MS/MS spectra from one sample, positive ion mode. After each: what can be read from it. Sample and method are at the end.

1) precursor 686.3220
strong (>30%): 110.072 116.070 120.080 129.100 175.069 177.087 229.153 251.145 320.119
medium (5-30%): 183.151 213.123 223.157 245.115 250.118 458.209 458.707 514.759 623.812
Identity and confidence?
By mass alone: 116.070 C5H10NO2+. RT = 4.6 min

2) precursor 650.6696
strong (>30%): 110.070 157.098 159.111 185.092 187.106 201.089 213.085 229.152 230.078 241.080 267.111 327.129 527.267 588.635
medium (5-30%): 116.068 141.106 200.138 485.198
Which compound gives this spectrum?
Not annotated. RT = 4.6 min

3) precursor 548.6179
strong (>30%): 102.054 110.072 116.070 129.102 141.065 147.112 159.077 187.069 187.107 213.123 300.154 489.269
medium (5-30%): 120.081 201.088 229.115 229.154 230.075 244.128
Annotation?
By mass alone: 147.112 C6H15N2O2+, 116.070 C5H10NO2+, 102.054 C4H8NO2+. RT = 4.3 min

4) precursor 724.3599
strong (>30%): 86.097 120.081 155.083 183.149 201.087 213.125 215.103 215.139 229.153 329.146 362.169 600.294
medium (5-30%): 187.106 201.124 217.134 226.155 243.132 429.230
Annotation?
By mass alone: 86.097 C5H12N+. Often a marker: 86.097 (leucine or isoleucine immonium); isomers are possible. RT = 4.3 min

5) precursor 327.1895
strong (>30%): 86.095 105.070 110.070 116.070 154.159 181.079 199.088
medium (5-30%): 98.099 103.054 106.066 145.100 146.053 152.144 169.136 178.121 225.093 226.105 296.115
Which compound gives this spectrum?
By mass alone: 154.159 C10H20N+, 152.144 C10H18N+, 116.070 C5H10NO2+, 86.095 C5H12N+. RT = 4.7 min

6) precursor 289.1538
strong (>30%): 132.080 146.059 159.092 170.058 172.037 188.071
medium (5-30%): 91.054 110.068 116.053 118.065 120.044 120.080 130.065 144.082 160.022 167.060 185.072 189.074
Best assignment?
[M+H]+ of C16H20N2O3; probably Trp-C5:0, CCCCC(=O)NC(Cc1c[nH]c2ccccc12)C(=O)O or a near isomer. (p = 0.74). RT = 4.4 min.
Annotated peaks: 188.071 C11H10NO2+ | 185.072 C11H9N2O+ | 159.092 C10H11N2+ | 146.059 C9H8NO+ | 144.082 C10H10N+ | 132.080 C9H10N+ | 130.065 C9H8N+ | 120.080 C8H10N+ | 120.044 C7H6NO+ | 118.065 C8H8N+ | 91.054 C7H7+
Structure candidates for C16H20N2O3 [M+H]+, most likely first: Trp-C5:0, CCCCC(=O)NC(Cc1c[nH]c2ccccc12)C(=O)O: 41% | N-(2-methylbutanoyl)-tryptophan, CCC(C)C(=O)NC(Cc1c[nH]c2ccccc12)C(=O)O: 6% | 3-(1H-indol-3-yl)-2-(3-methylbutanoylamino)propanoic acid, CC(C)CC(=O)NC(Cc1c[nH]c2ccccc12)C(=O)O (in silico): 4% | something else: 49%

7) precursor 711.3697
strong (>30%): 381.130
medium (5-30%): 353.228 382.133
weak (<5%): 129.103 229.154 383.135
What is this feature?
Candidate ion formulas, none certain: C35H55N2O13+ (97% of fragment height). RT = 4.8 min

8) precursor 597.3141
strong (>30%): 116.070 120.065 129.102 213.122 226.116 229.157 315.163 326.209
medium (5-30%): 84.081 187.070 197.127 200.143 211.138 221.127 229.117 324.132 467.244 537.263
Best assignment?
By mass alone: 120.065 C4H10NO3+, 116.070 C5H10NO2+, 84.081 C5H10N+. Often a marker: 84.081 (lysine or pipecolate immonium); isomers are possible. RT = 4.5 min

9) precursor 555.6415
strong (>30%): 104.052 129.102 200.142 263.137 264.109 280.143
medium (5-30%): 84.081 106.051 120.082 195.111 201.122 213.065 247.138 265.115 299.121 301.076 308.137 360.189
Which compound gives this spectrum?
By mass alone: 84.081 C5H10N+. Often a marker: 84.081 (lysine or pipecolate immonium); isomers are possible. RT = 5.1 min

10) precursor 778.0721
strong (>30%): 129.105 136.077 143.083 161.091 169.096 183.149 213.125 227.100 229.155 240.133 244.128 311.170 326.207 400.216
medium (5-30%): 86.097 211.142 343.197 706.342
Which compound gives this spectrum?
By mass alone: 86.097 C5H12N+. Often a marker: 86.097 (leucine or isoleucine immonium); isomers are possible. RT = 4.4 min

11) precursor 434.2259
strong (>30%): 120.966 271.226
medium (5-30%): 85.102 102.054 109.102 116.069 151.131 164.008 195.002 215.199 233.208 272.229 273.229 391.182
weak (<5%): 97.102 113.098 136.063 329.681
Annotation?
Probably LPE 13:0, C18H38NO7P, as [M+Na]+. (p = 0.75). RT = 5.5 min.
Annotated peaks: 391.182 C16H33NaO7P+ | 271.226 C16H31O3+ | 215.199 C13H27O2+ | 195.002 C3H9NaO6P+ | 164.008 C2H8NNaO4P+ | 109.102 C8H13+ | 102.054 C4H8NO2+ | 97.102 C7H13+ | 85.102 C6H13+

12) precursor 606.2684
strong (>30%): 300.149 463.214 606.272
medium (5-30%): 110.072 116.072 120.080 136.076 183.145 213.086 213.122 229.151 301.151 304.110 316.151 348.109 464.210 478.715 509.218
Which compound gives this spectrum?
By mass alone: 116.072 C5H10NO2+. RT = 4.5 min

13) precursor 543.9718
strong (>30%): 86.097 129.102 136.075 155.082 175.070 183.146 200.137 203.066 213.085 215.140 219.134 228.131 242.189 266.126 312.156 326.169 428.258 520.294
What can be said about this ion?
By mass alone: 86.097 C5H12N+. Often a marker: 86.097 (leucine or isoleucine immonium); isomers are possible. RT = 4.9 min

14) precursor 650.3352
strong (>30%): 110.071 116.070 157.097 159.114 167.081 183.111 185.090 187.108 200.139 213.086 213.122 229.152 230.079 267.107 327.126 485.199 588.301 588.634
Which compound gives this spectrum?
By mass alone: 116.070 C5H10NO2+. RT = 4.6 min

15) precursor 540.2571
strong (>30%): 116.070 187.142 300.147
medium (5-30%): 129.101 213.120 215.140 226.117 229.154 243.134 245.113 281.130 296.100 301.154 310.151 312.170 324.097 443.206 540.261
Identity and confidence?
By mass alone: 116.070 C5H10NO2+. RT = 4.5 min

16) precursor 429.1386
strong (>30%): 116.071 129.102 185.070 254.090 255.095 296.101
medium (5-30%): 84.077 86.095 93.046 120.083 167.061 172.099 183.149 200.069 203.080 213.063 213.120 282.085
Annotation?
C20H21N4O7+; most likely C20H20N4O7 as [M+H]+. No structure assigned. Class: Carboxylic acids and derivatives. This scan alone may not settle the call. (p = 0.88). RT = 4.2 min.
Annotated peaks: 296.101 C16H14N3O3+ | 213.063 C7H9N4O4+ | 203.080 C11H11N2O2+ | 185.070 C11H9N2O+ | 167.061 C11H7N2+ | 129.102 C6H13N2O+ | 120.083 C8H10N+ | 116.071 C5H10NO2+ | 93.046 C5H5N2+ | 86.095 C5H12N+
Structure candidates for C20H20N4O7 [M+H]+, most likely first: O=C(O)CCC(NC(=O)C(CO)NC(=O)c1cc2c(cn1)[nH]c1ccccc12)C(=O)O (in silico): 17% | something else: 83%

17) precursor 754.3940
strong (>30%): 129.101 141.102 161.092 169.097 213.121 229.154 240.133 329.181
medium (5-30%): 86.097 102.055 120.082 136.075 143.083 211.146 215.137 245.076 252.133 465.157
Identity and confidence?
By mass alone: 102.055 C4H8NO2+, 86.097 C5H12N+. Often a marker: 86.097 (leucine or isoleucine immonium); isomers are possible. RT = 4.3 min

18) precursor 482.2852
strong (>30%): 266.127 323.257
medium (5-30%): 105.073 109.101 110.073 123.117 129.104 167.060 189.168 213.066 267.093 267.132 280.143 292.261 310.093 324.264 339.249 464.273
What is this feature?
By mass alone: 129.104 C6H13N2O+, 123.117 C9H15+. RT = 5.2 min

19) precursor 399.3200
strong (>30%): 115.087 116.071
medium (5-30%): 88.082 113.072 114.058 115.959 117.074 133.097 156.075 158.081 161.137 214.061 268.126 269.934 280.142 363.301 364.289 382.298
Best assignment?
C22H43N2O4+; most likely C22H42N2O4 as [M+H]+. No structure assigned. This scan alone may not settle the call. (p = 0.75). RT = 5.7 min.
Annotated peaks: 382.298 C22H40NO4+ | 364.289 C22H38NO3+ | 363.301 C22H39N2O2+ | 158.081 C7H12NO3+ | 133.097 C5H13N2O2+ | 116.071 C5H10NO2+ | 115.087 C5H11N2O+ | 113.072 C5H9N2O+

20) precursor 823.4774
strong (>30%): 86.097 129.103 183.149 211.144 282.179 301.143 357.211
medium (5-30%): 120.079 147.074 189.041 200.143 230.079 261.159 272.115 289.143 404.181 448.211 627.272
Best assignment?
Tentative composition C36H77N2O14P2+. This scan alone may not settle the call. (p = 0.78). RT = 5.5 min.
Annotated peaks: 627.272 C22H49N2O14P2+ | 200.143 C14H18N+ | 183.149 C10H19N2O+ | 129.103 C6H13N2O+ | 120.079 C8H10N+ | 86.097 C5H12N+

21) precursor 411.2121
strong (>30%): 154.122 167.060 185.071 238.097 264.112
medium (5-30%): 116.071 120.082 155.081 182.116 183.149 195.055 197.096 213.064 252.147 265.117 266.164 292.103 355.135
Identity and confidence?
Candidate ion formulas, none certain: C20H31N2O7+ (93% of fragment height). By mass alone: 116.071 C5H10NO2+. RT = 4.5 min

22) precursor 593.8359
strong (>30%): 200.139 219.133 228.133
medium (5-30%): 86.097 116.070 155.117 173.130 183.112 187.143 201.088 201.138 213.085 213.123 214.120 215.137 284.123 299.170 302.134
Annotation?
By mass alone: 116.070 C5H10NO2+, 86.097 C5H12N+. Often a marker: 86.097 (leucine or isoleucine immonium); isomers are possible. RT = 4.3 min

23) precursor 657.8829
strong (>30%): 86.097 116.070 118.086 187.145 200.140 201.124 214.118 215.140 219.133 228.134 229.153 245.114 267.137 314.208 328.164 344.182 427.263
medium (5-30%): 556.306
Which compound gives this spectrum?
By mass alone: 118.086 C5H12NO2+, 116.070 C5H10NO2+, 86.097 C5H12N+. Often a marker: 86.097 (leucine or isoleucine immonium); isomers are possible. RT = 4.3 min

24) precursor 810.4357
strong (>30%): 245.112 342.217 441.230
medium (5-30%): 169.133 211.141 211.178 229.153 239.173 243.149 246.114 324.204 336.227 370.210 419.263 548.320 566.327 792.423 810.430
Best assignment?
Losses from the precursor: H2O to 792.423. RT = 4.6 min

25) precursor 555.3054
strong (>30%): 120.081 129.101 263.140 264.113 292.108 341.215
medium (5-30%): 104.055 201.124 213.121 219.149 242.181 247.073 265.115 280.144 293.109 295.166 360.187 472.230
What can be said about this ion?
Unknown. RT = 5.1 min

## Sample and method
Source given for the study: environmental samples
Acquired on: maXis
Preparation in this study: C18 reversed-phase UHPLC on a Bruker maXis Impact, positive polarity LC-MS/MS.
Setting: cave
Material: bacterial isolate
Study: Cave Bacteria Metabolic Profiling
